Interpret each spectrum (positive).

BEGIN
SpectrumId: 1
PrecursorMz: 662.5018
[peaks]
1. 136.0620(1.000) = C5H6N5+
2. 137.0621(0.058)
3. 337.1053(0.044)
4. 662.4995(0.396) = C40H64N5O3+ precursor
END
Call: Best ion formula, uncertain: C40H64N5O3+. This scan alone may not settle the call. Observed at 12.9 min.
Chance of each structure for C40H63N5O3 [M+H]+: adenosylhopane, CC(CCC1OC(n2cnc3c(N)ncnc32)C(O)C1O)C1CCC2(C)C1CCC1(C)C2CCC2C3(C)CCCC(C)(C)C3CCC21C, p=0.24; CC(CCC1OC(n2cnc3c(N)ncnc32)C(O)C1O)C1CC2CCC3(C)C(CCC4C5(C)CCCC(C)(C)C5CCC43C)C2(C)C1, p=0.12; something else, p=0.64

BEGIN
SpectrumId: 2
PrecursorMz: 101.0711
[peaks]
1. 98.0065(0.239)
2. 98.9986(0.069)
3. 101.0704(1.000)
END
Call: Best ion formula, uncertain: C4H9N2O+. This scan alone may not settle the call. Observed at 13.0 min.

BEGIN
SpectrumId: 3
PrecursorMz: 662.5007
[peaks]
1. 136.0611(1.000) = C5H6N5+
2. 662.5018(0.421) = C40H64N5O3+ precursor
END
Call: Ion C40H64N5O3+, likely [M+H]+ of C40H63N5O3; structure open. Observed at 12.9 min.
Chance of each structure for C40H63N5O3 [M+H]+: adenosylhopane, CC(CCC1OC(n2cnc3c(N)ncnc32)C(O)C1O)C1CCC2(C)C1CCC1(C)C2CCC2C3(C)CCCC(C)(C)C3CCC21C, p=0.52; something else, p=0.48

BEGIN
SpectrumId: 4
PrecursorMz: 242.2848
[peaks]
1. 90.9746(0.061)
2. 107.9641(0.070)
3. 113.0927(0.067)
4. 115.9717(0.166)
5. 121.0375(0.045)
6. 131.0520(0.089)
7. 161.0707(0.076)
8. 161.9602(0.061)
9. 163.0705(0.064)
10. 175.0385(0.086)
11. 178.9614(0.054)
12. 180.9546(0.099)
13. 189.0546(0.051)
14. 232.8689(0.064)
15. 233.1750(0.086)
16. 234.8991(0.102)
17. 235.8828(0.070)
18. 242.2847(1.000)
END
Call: Best ion formula, uncertain: C16H36N+. This scan alone may not settle the call. Observed at 12.9 min.

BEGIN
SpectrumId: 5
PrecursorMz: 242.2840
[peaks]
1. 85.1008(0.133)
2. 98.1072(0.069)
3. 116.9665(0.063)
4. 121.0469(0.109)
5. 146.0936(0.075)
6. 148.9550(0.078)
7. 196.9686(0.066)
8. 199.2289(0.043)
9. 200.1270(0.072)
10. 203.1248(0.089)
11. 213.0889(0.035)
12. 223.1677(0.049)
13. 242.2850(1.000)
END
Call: The ion is C16H36N+. Observed at 12.9 min.

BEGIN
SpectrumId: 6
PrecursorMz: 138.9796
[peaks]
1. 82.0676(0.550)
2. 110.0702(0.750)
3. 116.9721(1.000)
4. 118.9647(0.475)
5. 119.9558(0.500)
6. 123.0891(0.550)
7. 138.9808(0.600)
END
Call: Probably not a sample metabolite as such: nickel adduct ion, NiC4H5N2+. Observed at 12.7 min.

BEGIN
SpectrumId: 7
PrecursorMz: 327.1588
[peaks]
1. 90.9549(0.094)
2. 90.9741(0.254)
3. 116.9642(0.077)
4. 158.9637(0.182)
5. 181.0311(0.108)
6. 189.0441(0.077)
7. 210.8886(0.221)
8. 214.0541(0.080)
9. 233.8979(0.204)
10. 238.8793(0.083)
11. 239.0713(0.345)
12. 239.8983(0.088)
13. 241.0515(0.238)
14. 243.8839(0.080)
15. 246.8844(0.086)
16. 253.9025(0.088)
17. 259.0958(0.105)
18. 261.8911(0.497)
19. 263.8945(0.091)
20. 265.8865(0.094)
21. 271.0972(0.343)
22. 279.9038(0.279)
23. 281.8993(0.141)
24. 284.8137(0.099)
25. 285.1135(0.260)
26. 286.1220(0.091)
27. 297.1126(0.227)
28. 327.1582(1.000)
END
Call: Best ion formula, uncertain: C20H23O4+. Observed at 12.9 min.

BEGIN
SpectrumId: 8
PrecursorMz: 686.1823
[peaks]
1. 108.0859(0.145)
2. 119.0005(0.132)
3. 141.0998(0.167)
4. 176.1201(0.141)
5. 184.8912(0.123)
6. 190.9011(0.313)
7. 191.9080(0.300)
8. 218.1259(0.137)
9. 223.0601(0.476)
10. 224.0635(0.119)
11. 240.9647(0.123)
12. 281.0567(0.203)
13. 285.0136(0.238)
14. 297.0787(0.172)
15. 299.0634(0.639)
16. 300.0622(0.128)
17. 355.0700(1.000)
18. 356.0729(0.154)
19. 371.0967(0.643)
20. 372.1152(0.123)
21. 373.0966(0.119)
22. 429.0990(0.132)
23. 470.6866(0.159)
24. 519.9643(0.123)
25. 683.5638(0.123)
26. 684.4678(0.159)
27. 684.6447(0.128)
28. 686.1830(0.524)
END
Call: Reads as siloxane background ion. This scan alone may not settle the call. Observed at 13.0 min.

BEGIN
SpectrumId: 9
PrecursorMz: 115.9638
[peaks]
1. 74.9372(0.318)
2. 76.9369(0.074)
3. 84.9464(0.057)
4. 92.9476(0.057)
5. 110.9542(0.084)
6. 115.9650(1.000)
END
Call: Reads as inorganic or metal-containing ion. This scan alone may not settle the call. Observed at 12.9 min.

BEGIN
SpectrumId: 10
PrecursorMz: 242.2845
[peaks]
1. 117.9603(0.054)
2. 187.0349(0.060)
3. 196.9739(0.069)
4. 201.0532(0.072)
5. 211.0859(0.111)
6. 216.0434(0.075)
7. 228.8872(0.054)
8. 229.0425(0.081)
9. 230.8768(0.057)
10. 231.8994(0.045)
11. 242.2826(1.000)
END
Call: Best ion formula, uncertain: C16H36N+. Observed at 12.8 min.

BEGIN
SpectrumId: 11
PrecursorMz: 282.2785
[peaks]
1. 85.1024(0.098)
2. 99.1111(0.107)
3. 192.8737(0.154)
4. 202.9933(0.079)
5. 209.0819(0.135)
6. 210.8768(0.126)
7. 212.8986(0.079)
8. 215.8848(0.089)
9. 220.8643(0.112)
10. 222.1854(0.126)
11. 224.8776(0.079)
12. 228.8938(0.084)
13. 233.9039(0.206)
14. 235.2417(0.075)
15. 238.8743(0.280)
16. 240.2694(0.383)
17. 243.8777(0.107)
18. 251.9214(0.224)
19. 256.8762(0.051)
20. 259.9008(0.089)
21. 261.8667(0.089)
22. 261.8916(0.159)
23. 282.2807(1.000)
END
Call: Best ion formula, uncertain: C18H36NO+. Some main peaks are unassigned, so the spectrum may be mixed. Observed at 12.7 min.

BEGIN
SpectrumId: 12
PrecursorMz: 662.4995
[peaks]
1. 136.0621(1.000) = C5H6N5+
2. 137.0626(0.111)
3. 662.4983(0.445) = C40H64N5O3+ precursor
END
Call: Best ion formula, uncertain: C40H64N5O3+. This scan alone may not settle the call. Observed at 12.9 min.
Chance of each structure for C40H63N5O3 [M+H]+: adenosylhopane, CC(CCC1OC(n2cnc3c(N)ncnc32)C(O)C1O)C1CCC2(C)C1CCC1(C)C2CCC2C3(C)CCCC(C)(C)C3CCC21C, p=0.24; CC(CCC1OC(n2cnc3c(N)ncnc32)C(O)C1O)C1CC2CCC3(C)C(CCC4C5(C)CCCC(C)(C)C5CCC43C)C2(C)C1, p=0.12; something else, p=0.64

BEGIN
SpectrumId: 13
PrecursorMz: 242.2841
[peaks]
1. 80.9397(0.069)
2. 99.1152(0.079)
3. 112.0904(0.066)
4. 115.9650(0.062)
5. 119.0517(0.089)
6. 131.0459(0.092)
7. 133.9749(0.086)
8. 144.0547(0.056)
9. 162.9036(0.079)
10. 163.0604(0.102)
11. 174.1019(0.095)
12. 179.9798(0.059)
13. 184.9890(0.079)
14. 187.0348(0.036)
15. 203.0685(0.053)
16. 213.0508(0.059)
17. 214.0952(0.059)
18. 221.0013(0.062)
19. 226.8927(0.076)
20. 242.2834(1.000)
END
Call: Best ion formula, uncertain: C16H36N+. Observed at 13.0 min.

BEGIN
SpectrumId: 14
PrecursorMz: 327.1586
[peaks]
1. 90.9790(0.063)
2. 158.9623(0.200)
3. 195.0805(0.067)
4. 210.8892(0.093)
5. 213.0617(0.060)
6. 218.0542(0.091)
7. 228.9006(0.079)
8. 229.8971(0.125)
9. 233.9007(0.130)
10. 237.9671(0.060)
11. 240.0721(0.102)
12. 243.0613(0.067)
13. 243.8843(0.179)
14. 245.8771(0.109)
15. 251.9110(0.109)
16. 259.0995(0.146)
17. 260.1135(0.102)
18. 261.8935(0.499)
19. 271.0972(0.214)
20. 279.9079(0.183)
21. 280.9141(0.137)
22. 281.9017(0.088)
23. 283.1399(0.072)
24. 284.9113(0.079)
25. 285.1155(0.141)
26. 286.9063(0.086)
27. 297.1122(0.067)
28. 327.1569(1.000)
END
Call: The ion is C20H23O4+. This scan alone may not settle the call. Some main peaks are unassigned, so the spectrum may be mixed. Observed at 13.0 min.

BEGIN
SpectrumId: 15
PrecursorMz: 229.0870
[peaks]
1. 82.0464(0.053)
2. 114.9705(0.035)
3. 119.9742(0.053)
4. 120.9813(0.039)
5. 121.9733(0.032)
6. 131.0481(0.051) = C9H7O+
7. 141.9827(0.030)
8. 142.9935(0.032)
9. 145.9615(0.076)
10. 147.0443(0.044) = C9H7O2+
11. 149.0883(0.040)
12. 159.0476(0.060)
13. 163.9612(0.032)
14. 173.1101(0.058)
15. 175.0391(0.280) = C10H7O3+
16. 184.8896(0.033)
17. 186.9842(0.030)
18. 187.0379(0.062) = C11H7O3+
19. 199.0384(0.039) = C12H7O3+
20. 202.0587(0.037)
21. 204.9971(0.051)
22. 211.0763(0.044) = C14H11O2+
23. 211.1296(0.032)
24. 213.0540(0.218) = C13H9O3+
25. 214.0607(0.079)
26. 215.0644(0.035)
27. 227.2895(0.049)
28. 229.0858(1.000) = C14H13O3+ precursor
END
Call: Best ion formula, uncertain: C14H13O3+. Likely class: Coumarins and derivatives. Observed at 12.7 min.
Chance of each structure: Marmesin, CC(C)(O)C1Cc2cc3ccc(=O)oc3cc2O1 as [M+H-H2O]+, p=0.30; Aegelinol, CC1(C)Oc2cc3oc(=O)ccc3cc2CC1O as [M+H-H2O]+, p=0.06; 2-prop-1-en-2-yl-2,3-dihydrofuro[2,3-g]chromen-6-one, C=C(C)C1Cc2cc3oc(=O)ccc3cc2O1 as [M+H]+, p=0.05; something else, p=0.59

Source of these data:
Species: Citrus sinensis
Mass spectrometer: maXis 4G
Study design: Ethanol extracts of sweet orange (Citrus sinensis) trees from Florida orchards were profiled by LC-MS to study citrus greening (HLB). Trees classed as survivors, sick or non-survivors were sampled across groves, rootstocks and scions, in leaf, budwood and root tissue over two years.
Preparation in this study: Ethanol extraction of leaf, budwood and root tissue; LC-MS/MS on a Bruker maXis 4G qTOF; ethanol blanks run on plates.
This injection: disease rating: 3.5; strain: Hamlin scion; setting: orchard grove; material: Roots; extract: ethanol; genotype: rootstock Swingle; health: Sick
Study: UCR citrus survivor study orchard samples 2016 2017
